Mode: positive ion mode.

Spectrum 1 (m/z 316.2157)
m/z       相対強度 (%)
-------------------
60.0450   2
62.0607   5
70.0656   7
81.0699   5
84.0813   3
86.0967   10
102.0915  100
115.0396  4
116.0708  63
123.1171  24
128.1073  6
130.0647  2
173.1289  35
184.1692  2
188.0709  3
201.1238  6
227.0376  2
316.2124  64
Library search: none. No confident formula. Small ions: 128.1073 C7H14NO+, 123.1171 C9H15+, 116.0708 C5H10NO2+, 102.0915 C5H12NO+, 86.0967 C5H12N+, 81.0699 C6H9+, 70.0656 C4H8N+. Elutes at 121 s.

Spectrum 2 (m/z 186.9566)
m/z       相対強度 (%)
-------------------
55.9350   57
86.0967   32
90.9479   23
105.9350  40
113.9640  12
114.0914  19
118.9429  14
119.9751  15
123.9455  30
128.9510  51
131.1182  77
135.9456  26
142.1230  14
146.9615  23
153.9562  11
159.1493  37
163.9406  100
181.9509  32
Likely inorganic or metal-containing ion. Estimated probability 0.80. Elutes at 126 s.

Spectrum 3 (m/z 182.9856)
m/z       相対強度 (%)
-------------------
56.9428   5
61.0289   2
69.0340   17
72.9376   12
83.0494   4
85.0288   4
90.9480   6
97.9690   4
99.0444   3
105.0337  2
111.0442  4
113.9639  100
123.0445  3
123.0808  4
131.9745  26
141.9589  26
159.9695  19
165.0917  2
Likely inorganic or metal-containing ion. Estimated probability 0.80. Elutes at 131 s.

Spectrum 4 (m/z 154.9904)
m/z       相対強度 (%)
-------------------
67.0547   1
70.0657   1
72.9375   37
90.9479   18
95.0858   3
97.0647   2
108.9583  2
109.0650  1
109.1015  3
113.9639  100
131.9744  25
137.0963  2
Likely inorganic or metal-containing ion. Estimated probability 0.80. Elutes at 140 s.

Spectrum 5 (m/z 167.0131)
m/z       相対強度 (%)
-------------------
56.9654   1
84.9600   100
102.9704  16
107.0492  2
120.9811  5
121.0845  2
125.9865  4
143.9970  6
Likely inorganic or metal-containing ion. Estimated probability 0.80. Elutes at 150 s.

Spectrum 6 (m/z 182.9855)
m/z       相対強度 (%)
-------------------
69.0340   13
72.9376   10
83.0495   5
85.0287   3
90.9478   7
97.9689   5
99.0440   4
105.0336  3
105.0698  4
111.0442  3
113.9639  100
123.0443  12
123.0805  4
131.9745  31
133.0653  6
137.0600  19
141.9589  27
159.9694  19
Likely inorganic or metal-containing ion. Estimated probability 0.80. Elutes at 169 s.

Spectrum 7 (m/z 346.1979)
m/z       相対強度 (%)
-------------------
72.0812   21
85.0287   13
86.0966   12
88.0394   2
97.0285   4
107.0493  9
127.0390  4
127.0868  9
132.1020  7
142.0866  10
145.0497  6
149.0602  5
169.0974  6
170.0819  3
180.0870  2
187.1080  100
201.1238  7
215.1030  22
[M+H]+ of C15H27N3O6; a weak lead is Asp-Val-Leu, CC(C)CC(NC(=O)C(NC(=O)C(N)CC(=O)O)C(C)C)C(=O)O or something close to it. Likely class: Polypeptides. Estimated probability 0.51. Elutes at 174 s.
Structure candidates for C15H27N3O6 [M+H]+, most likely first: Asp-Val-Leu, CC(C)CC(NC(=O)C(NC(=O)C(N)CC(=O)O)C(C)C)C(=O)O 29% | Asp-Val-Ile, CCC(C)C(NC(=O)C(NC(=O)C(N)CC(=O)O)C(C)C)C(=O)O 12% | something else 59%
Peak formulas, by exact mass: 72.0812: C4H10N+ | 85.0287: C4H5O2+ | 86.0966: C5H12N+ | 97.0285: C5H5O2+ | 107.0493: C7H7O+ | 127.0868: C6H11N2O+ | 132.1020: C6H14NO2+ | 142.0866: C7H12NO2+ | 145.0497: C6H9O4+ | 149.0602: C9H9O2+ | 169.0974: C8H13N2O2+ | 187.1080: C8H15N2O3+ | 201.1238: C9H17N2O3+ | 215.1030: C9H15N2O4+

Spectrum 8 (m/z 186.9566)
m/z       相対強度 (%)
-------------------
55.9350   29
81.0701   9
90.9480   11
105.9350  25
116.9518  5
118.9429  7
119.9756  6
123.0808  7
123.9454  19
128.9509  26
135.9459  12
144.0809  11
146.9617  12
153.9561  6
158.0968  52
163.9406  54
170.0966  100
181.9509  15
Likely inorganic or metal-containing ion. Estimated probability 0.80. Elutes at 181 s.

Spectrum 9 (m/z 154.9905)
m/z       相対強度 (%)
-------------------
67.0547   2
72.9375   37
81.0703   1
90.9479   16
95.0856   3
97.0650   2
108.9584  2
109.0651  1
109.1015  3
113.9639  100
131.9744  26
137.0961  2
Likely inorganic or metal-containing ion. Estimated probability 0.80. Elutes at 184 s.

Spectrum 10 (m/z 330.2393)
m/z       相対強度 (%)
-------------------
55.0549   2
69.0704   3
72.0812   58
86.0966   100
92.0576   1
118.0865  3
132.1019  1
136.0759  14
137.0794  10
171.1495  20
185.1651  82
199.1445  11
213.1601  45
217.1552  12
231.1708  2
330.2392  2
[M+H]+ of C16H31N3O4; a weak lead is Val-Val-Ile, CCC(C)C(NC(=O)C(NC(=O)C(N)C(C)C)C(C)C)C(=O)O or something close to it. Likely class: Polypeptides. Estimated probability 0.53. Elutes at 186 s.
Structure candidates for C16H31N3O4 [M+H]+, most likely first: Val-Val-Ile, CCC(C)C(NC(=O)C(NC(=O)C(N)C(C)C)C(C)C)C(=O)O 21% | Val-Ile-Val, CCC(C)C(NC(=O)C(N)C(C)C)C(=O)NC(C(=O)O)C(C)C 13% | something else 66%
Peak formulas, by exact mass: 72.0812: C4H10N+ | 86.0966: C5H12N+ | 136.0759: C8H10NO+ | 171.1495: C9H19N2O+ | 185.1651: C10H21N2O+ | 199.1445: C10H19N2O2+ | 213.1601: C11H21N2O2+ | 217.1552: C10H21N2O3+ | 330.2392: C16H32N3O4+ precursor

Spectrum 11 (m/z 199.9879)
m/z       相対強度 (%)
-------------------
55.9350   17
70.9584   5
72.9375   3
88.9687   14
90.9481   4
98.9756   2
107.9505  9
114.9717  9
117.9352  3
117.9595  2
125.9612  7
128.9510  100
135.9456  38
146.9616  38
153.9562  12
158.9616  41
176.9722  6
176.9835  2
Likely inorganic or metal-containing ion. Estimated probability 0.80. Elutes at 189 s.

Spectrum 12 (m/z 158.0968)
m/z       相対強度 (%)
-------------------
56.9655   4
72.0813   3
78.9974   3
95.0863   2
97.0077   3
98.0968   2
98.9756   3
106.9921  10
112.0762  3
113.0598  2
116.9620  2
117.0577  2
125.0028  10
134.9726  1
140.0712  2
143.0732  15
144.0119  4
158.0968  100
Ion formula C11H12N+; adduct and structure open. May be an in-source fragment. Elutes at 191 s.

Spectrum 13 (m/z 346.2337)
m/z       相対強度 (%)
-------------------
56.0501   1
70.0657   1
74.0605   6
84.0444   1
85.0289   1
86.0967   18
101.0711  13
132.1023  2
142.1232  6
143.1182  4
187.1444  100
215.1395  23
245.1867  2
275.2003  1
[M+H]+ of C16H31N3O5; a weak lead is Thr-Leu-Ile, CCC(C)C(NC(=O)C(CC(C)C)NC(=O)C(N)C(C)O)C(=O)O or something close to it. Likely class: Polypeptides. Estimated probability 0.52. Elutes at 194 s.
Structure candidates for C16H31N3O5 [M+H]+, most likely first: Thr-Ile-Ile, CCC(C)C(NC(=O)C(NC(=O)C(N)C(C)O)C(C)CC)C(=O)O 13% | Thr-Ile-Leu, CCC(C)C(NC(=O)C(N)C(C)O)C(=O)NC(CC(C)C)C(=O)O 7% | Thr-Leu-Ile, CCC(C)C(NC(=O)C(CC(C)C)NC(=O)C(N)C(C)O)C(=O)O 5% | something else 75%
Peak formulas, by exact mass: 74.0605: C3H8NO+ | 86.0967: C5H12N+ | 101.0711: C4H9N2O+ | 142.1232: C8H16NO+ | 187.1444: C9H19N2O2+ | 215.1395: C10H19N2O3+

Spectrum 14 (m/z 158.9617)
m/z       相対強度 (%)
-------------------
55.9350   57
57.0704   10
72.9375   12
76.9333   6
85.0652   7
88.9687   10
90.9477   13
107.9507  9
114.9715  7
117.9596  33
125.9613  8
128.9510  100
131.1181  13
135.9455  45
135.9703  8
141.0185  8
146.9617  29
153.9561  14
Likely inorganic or metal-containing ion. Estimated probability 0.80. Elutes at 196 s.

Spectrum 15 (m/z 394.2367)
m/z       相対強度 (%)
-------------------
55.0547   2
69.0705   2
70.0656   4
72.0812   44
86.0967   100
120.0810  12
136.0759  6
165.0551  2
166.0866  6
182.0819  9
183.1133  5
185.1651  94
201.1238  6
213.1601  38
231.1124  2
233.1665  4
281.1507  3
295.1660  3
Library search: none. No confident formula. Small ions: 166.0866 C9H12NO2+, 136.0759 C8H10NO+, 120.0810 C8H10N+, 86.0967 C5H12N+, 72.0812 C4H10N+. Commonly read as 86.0967 (leucine or isoleucine immonium), though other structures fit. Elutes at 197 s.

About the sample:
Acquired on: Q Exactive
Extract: methanol-water 1:1
Material: Tomato
Method: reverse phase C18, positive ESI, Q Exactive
Project: Burger ingredients common human diet
Tags: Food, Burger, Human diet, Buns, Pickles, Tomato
